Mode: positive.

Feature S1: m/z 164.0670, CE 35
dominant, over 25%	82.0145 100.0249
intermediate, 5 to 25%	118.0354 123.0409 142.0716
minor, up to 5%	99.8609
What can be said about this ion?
Probably not a sample metabolite as such: magnesium adduct ion, MgC6H10N3O+. Estimated probability 0.56. Retention 15.3 min.

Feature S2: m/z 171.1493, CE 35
dominant, over 25%	72.0452 [C3H6NO+ (C6H13N lost)] 89.0716 [C3H9N2O+ (C6H10 lost)] 125.1077 [C7H13N2+ (C2H6O lost)] 171.1496 [C9H19N2O+ (precursor)]
intermediate, 5 to 25%	72.0815 [C4H10N+ (C5H9NO lost)] 83.0863 [C6H11+ (C3H8N2O lost)] 111.0810 [C7H11O+ (C2H8N2 lost)] 143.1180 [C7H15N2O+ (C2H4 lost)]
minor, up to 5%	69.0705 100.1127 [C6H14N+ (C3H5NO lost)] 107.0861 111.0443 114.0921 126.0917 [C7H12NO+ (C2H7N lost)]
What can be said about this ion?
Ion C9H19N2O+, likely [M+H]+ of C9H18N2O; structure open. Estimated probability 0.79. Retention 15.4 min.

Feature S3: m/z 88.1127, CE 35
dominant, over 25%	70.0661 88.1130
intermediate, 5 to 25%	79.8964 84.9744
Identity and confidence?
Best ion formula, uncertain: C5H14N+. The spectrum may be mixed. Retention 15.4 min.

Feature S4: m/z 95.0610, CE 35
dominant, over 25%	95.0610 [C5H7N2+ (precursor)]
intermediate, 5 to 25%	68.0503 [C4H6N+ (HCN lost)]
minor, up to 5%	50.5777 53.7836 61.7565 83.2663
What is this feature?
Ion C5H7N2+, likely [M+H]+ of C5H6N2; structure open. This scan alone may not settle the call. Estimated probability 0.70. Retention 15.4 min.
Candidates for C5H6N2 [M+H]+, with the chance of each: 15% 2-methylpyrazine, Cc1cnccn1; 6% 1-Vinylimidazole, C=Cn1ccnc1; 79% none of these

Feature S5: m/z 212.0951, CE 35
dominant, over 25%	212.0955 [C7H18NO4S+ (precursor)]
intermediate, 5 to 25%	72.0816 [C4H10N+] 90.0920 [C4H12NO+] 123.0115 [C3H7O3S+ (C4H11NO lost)] 168.0692 [C5H14NO3S+ (C2H4O lost)]
minor, up to 5%	58.0660 59.0499
Best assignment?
Ion formula C7H18NO4S+; adduct and structure open. Likely class: Organic sulfonic acids and derivatives. Estimated probability 1.00. Retention 15.6 min.
Candidates for C7H17NO4S [M+H]+, with the chance of each: 30% C[N+](C)(CCO)CCCS(=O)(=O)[O-]; 70% none of these

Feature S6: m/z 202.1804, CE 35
dominant, over 25%	102.0919 [C5H12NO+] 202.1808 [C11H24NO2+ (precursor)]
intermediate, 5 to 25%	54.9038 62.0610 [C2H8NO+] 167.1080
Annotation?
[M+H]+ of C11H23NO2, probably 4-Hydroxy-1-(2-hydroxyethyl)-2,2,6,6-tetramethylpiperidine, CC1(C)CC(O)CC(C)(C)N1CCO. Estimated probability 0.81. Retention 15.7 min.
Candidates for C11H23NO2 [M+H]+, with the chance of each: 81% 4-Hydroxy-1-(2-hydroxyethyl)-2,2,6,6-tetramethylpiperidine, CC1(C)CC(O)CC(C)(C)N1CCO; 19% none of these

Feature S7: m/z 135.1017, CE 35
dominant, over 25%	73.0656 [C4H9O+ (C2H6O2 lost)]
intermediate, 5 to 25%	87.0561 89.0604 [C4H9O2+ (C2H6O lost)] 99.0563 117.0665
minor, up to 5%	59.0500 69.0708 87.0812 91.0764 97.0084
Annotation?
[M+H]+ of C6H14O3; a weak lead is 2-(2-Ethoxyethoxy)ethanol, CCOCCOCCO or something close to it. Estimated probability 0.52. Retention 15.8 min.
Candidates for C6H14O3 [M+H]+, with the chance of each: 46% 2-(2-Ethoxyethoxy)ethanol, CCOCCOCCO; 54% none of these

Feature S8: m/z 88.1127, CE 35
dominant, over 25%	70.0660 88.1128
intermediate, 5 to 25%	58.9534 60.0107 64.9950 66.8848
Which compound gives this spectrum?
Best ion formula, uncertain: C5H14N+. The spectrum may be mixed. Retention 15.8 min.

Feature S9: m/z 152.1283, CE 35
dominant, over 25%	73.0656 [C4H9O+ (C2H9NO2 lost)] 89.0604 [C4H9O2+ (C2H9NO lost)] 124.0762 134.0965 135.1020 [C6H15O3+ (NH3 lost)]
intermediate, 5 to 25%	59.0500 [C3H7O+ (C3H11NO2 lost)] 106.0659 110.0604 117.0911 [C6H13O2+ (H2O + NH3 lost)]
minor, up to 5%	51.0809 79.0552
What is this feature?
[M+NH4]+ of C6H14O3; a weak lead is 2-(2-Ethoxyethoxy)ethanol, CCOCCOCCO or something close to it. Estimated probability 0.52. Retention 15.8 min.
Candidates for C6H14O3 [M+NH4]+, with the chance of each: 49% 2-(2-Ethoxyethoxy)ethanol, CCOCCOCCO; 51% none of these

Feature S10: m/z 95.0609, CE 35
dominant, over 25%	95.0611 [C5H7N2+ (precursor)]
intermediate, 5 to 25%	67.0551 68.0505 [C4H6N+ (HCN lost)]
Which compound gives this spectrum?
Ion C5H7N2+, likely [M+H]+ of C5H6N2; structure open. Estimated probability 0.75. Retention 15.8 min.
Candidates for C5H6N2 [M+H]+, with the chance of each: 9% 2-methylpyrazine, Cc1cnccn1; 7% 1-Vinylimidazole, C=Cn1ccnc1; 84% none of these

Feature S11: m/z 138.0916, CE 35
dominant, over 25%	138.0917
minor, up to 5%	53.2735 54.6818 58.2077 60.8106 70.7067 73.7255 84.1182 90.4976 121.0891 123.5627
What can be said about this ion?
Ion formula C8H12NO+; adduct and structure open. This scan alone may not settle the call. Retention 15.9 min.

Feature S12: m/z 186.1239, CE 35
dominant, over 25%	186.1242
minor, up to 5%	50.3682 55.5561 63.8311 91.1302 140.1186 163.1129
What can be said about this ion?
Best ion formula, uncertain: C8H16N3O2+. Retention 15.9 min.

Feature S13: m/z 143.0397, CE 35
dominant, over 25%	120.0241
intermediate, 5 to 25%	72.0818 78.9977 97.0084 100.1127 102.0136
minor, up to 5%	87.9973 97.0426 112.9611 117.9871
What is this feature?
No formula scored well. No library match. Retention 15.9 min.

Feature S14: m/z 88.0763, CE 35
dominant, over 25%	70.0659 [C4H8N+ (H2O lost)] 88.0764 [C4H10NO+ (precursor)]
minor, up to 5%	53.0033 76.9649
Best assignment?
Ion C4H10NO+, likely [M+H]+ of C4H9NO; structure open. Estimated probability 0.78. Retention 16.0 min.
Candidates for C4H9NO [M+H]+, with the chance of each: 28% 2-(1-Aziridinyl)ethanol, OCCN1CC1; 6% (1-methylaziridin-2-yl)methanol, CN1CC1CO; 6% 1-(methylamino)prop-2-en-1-ol, C=CC(O)NC; 60% none of these

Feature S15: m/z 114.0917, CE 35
dominant, over 25%	114.0919 [C6H12NO+ (precursor)]
intermediate, 5 to 25%	69.0706 [C5H9+ (CH3NO lost)] 79.0549 [C6H7+ (H2O + NH3 lost)] 96.0814 [C6H10N+ (H2O lost)]
minor, up to 5%	97.0653 [C6H9O+ (NH3 lost)]
Which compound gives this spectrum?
Ion C6H12NO+, likely [M+H]+ of C6H11NO; structure open. Estimated probability 0.89. Retention 16.0 min.
Candidates for C6H11NO [M+H]+, with the chance of each: 36% Caprolactam, OC1=NCCCCC1; 64% none of these

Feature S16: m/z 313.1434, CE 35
dominant, over 25%	91.0549 [C7H7+] 149.0237 [C8H5O3+]
minor, up to 5%	193.1343
What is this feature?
Likely Benzyl butyl phthalate, CCCCOC(=O)c1ccccc1C(=O)OCc1ccccc1 or a close isomer (C19H20O4, [M+H]+). Estimated probability 0.86. Retention 16.0 min.
Candidates for C19H20O4 [M+H]+, with the chance of each: 86% Benzyl butyl phthalate, CCCCOC(=O)c1ccccc1C(=O)OCc1ccccc1; 14% none of these

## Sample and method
Organism or sample type: Mus musculus
Mass spectrometer: Thermo Q Exactive Orbitrap
Study design: Primary NK cells from human blood and mouse spleen were profiled by metabolomics either freshly isolated or after 3 days of IL-2/IL-15 culture. The design compares naive and cytokine-activated NK cells.
Sample: treatment: IL-2 and IL-15 stimulation; material: primary NK cells from spleen
Data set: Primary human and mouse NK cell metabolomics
